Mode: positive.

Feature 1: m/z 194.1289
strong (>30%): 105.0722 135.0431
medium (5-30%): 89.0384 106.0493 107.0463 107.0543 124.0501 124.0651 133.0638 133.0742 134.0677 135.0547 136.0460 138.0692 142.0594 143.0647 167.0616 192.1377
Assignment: The ion is C10H16N3O+. A better scan would help confirm this. Retention 302 s.

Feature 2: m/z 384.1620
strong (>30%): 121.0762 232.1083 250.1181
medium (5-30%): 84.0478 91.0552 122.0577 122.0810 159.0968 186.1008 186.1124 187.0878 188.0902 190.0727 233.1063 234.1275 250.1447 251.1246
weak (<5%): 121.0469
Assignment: Candidate ion formulas, none certain: C17H26N3O5S+, score 0.28; C20H22N3O5+, score 0.11. Retention 305 s.

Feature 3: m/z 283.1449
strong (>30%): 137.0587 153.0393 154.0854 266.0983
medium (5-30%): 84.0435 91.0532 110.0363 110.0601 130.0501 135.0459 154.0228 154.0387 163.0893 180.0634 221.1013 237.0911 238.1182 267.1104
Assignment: Best ion formula, uncertain: C17H19N2O2+. A better scan would help confirm this. Some main peaks are unassigned, so the spectrum may be mixed. Retention 308 s.

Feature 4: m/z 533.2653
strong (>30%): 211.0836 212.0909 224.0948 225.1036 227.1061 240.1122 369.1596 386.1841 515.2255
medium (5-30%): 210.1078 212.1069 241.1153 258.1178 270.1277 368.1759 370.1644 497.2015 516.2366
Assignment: Candidate ion formulas, none certain: C26H37N4O8+, score 0.27. Precursor loses NH3 to 516.2366. Retention 309 s.

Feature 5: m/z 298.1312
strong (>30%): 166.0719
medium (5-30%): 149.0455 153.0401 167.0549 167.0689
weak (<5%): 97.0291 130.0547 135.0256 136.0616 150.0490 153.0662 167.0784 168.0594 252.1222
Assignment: No annotation. Retention 314 s.

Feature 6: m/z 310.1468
strong (>30%): 84.0426 [C4H6NO+] 116.0486 [C8H6N+ loss of C11H14O3] 134.0597 [C8H8NO+ loss of C11H12O2] 162.0545 [C9H8NO2+ loss of C10H12O] 163.0622
medium (5-30%): 89.0381 [C7H5+] 94.0650 [C6H8N+] 117.0557 [C5H9O3+ loss of C14H11N] 146.0606 [C9H8NO+ loss of C10H12O2] 162.0774 163.0843 164.0598 201.0986 228.0798 [C17H10N+ loss of C2H10O3] 245.0920 245.1030 252.9685 292.1138
Assignment: Best ion formula, uncertain: C19H20NO3+. Confidence 0.69. Retention 316 s.

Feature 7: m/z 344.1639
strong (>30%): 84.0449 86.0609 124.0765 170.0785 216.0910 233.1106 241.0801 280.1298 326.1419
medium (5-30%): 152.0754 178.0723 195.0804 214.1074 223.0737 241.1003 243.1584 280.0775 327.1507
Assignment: Fragments with one fitting formula: 86.0609 C4H8NO+. Retention 318 s.

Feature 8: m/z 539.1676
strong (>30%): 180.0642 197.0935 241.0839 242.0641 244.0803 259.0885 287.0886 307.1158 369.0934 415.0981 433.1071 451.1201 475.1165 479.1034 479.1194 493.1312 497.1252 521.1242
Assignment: Candidate ion formulas, none certain: C22H27N4O12+, score 0.13. Retention 322 s.

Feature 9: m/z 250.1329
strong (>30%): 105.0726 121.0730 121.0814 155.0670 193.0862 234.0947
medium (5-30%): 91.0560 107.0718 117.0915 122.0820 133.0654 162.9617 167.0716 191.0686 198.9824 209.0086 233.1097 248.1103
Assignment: Best ion formula, uncertain: C16H16N3+. A better scan would help confirm this. Some main peaks are unassigned, so the spectrum may be mixed. Retention 328 s.

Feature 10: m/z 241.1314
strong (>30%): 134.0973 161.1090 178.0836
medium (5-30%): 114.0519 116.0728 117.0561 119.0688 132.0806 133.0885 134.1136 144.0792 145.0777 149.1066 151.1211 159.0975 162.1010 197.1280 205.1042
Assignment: Candidate ion formulas, none certain: C10H17N4O3+, score 0.21. Fragments with one fitting formula: 119.0688 C5H11O3+. Retention 329 s.

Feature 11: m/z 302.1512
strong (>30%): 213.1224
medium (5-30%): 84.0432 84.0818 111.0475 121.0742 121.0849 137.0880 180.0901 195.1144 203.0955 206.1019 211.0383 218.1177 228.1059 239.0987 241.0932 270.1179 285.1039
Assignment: Fragments with one fitting formula: 121.0849 C5H13O3+, 84.0818 C5H10N+. Retention 334 s.

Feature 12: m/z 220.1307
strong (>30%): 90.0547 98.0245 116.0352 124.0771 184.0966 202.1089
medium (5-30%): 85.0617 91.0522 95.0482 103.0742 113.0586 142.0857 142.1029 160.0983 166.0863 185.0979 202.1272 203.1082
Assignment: Fragments with one fitting formula: 98.0245 C4H4NO2+, 90.0547 C3H8NO2+. Retention 339 s.

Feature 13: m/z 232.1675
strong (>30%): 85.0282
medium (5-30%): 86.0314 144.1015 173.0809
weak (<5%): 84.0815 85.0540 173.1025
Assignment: Candidate ion formulas, none certain: C10H22N3O3+, score 0.41. Retention 340 s.

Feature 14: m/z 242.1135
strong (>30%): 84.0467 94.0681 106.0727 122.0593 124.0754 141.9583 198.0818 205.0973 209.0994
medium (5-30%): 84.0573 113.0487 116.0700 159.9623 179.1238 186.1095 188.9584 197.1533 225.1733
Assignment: Fragments with one fitting formula: 116.0700 C5H10NO2+. Retention 341 s.

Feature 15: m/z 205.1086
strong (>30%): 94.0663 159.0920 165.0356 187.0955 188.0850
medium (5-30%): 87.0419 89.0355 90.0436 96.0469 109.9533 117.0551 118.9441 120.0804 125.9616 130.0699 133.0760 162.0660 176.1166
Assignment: Precursor loses H2O to 187.0955. Fragments with one fitting formula: 94.0663 C6H8N+. Retention 343 s.

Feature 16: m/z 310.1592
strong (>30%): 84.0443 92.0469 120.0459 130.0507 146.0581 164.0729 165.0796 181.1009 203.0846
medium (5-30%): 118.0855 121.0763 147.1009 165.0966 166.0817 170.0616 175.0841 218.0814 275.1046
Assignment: Fragments with one fitting formula: 118.0855 C5H12NO2+. Retention 345 s.

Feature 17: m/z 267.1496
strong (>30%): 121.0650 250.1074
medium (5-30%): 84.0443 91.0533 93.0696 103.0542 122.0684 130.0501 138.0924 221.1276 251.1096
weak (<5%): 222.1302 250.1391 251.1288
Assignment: Candidate ion formulas, none certain: C17H19N2O+, score 0.49. Retention 347 s.

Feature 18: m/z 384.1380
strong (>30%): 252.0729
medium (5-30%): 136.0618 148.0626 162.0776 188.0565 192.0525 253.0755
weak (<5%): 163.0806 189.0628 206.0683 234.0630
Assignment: No confident match or formula. Retention 348 s.

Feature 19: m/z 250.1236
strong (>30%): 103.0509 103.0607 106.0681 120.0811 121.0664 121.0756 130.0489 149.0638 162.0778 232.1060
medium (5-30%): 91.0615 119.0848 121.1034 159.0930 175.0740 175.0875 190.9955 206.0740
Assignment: Candidate ion formulas, none certain: C12H16N3O3+, score 0.16. Retention 348 s.

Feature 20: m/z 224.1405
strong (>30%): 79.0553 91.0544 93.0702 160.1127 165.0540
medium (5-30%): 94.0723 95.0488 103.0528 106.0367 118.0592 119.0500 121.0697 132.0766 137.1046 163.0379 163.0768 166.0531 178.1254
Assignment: Candidate ion formulas, none certain: C11H18N3O2+, score 0.15. Fragments with one fitting formula: 79.0553 C6H7+. Retention 356 s.

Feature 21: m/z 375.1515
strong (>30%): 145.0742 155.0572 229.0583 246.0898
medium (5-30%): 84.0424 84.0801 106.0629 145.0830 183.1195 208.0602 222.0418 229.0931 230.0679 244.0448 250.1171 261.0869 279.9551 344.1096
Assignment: Candidate ion formulas, none certain: C18H23N4O3S+, score 0.09. Precursor loses CH5N to 344.1096, C6H10O4 to 229.0931. Fragments with one fitting formula: 84.0801 C5H10N+. Retention 360 s.

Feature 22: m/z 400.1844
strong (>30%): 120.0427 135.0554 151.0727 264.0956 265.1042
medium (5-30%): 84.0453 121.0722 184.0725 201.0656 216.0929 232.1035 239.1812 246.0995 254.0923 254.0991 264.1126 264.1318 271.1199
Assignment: Fragments with one fitting formula: 84.0453 C4H6NO+. Retention 362 s.

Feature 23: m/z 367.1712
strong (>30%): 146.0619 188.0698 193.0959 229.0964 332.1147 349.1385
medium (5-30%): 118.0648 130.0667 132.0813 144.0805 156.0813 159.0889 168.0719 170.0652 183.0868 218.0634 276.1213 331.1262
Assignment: Candidate ion formulas, none certain: C18H27N2O4S+, score 0.40. Retention 364 s.

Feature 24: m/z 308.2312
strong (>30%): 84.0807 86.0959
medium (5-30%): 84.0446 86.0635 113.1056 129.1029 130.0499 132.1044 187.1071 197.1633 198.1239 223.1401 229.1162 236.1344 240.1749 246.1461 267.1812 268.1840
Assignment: Fragments with one fitting formula: 113.1056 C6H13N2+, 86.0959 C5H12N+, 84.0807 C5H10N+. Retention 365 s.

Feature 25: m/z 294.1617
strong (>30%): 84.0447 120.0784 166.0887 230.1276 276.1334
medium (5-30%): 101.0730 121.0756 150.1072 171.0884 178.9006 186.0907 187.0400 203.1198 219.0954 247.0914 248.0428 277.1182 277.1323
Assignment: Precursor loses NH3 to 277.1323. Retention 366 s.
